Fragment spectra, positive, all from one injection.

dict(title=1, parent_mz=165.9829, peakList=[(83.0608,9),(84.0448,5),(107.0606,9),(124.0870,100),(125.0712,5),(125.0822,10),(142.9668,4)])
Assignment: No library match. No formula scored well. Eluted at 11.9 min.

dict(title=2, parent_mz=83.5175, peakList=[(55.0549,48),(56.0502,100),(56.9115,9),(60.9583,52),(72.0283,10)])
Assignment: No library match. No formula scored well. Eluted at 2.8 min.

dict(title=3, parent_mz=192.1244, precursor_charge="1+", peakList=[(58.0657,26,"C3H8N+"),(73.0290,38),(105.0701,71),(107.0730,8),(109.0762,21,"C6H9N2+ loss of C3H5N3"),(110.0713,16,"C5H8N3+ loss of C4H6N2"),(120.1017,28),(133.0648,100,"C7H7N3+•"),(133.0760,33,"C8H9N2+ loss of CH5N3"),(134.0711,14),(149.0820,15,"C7H9N4+ loss of C2H5N"),(150.1023,37,"C8H12N3+ loss of CH2N2"),(151.0615,20),(151.0870,9),(151.0976,20,"C7H11N4+ loss of C2H3N"),(175.0861,24),(175.0987,8,"C9H11N4+ loss of NH3"),(192.1246,37,"C9H14N5+ (precursor)")])
Assignment: Ion C9H14N5+, likely [M+H]+ of C9H13N5; structure open. (p = 0.72). Eluted at 12.1 min.

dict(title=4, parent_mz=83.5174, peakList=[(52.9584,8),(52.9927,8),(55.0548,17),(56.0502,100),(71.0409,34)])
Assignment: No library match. No formula scored well. Eluted at 6.6 min.

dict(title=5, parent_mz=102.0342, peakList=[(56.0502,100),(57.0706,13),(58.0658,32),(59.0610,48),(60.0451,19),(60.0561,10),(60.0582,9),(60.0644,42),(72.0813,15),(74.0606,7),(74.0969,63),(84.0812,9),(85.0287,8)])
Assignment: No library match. No formula scored well. Eluted at 11.8 min.

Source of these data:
MS platform: Q Exactive Plus
Run details: extract: methanol/dichloromethane/ethyl acetate/acetonitrile 1:1:1:1; state: MO; setting: city: Blue Springs; method: C18 reverse phase, positive mode, Q Exactive Plus; material: backyard soil
Title: Universtiy of Oklahoma USA soils 2019
Repository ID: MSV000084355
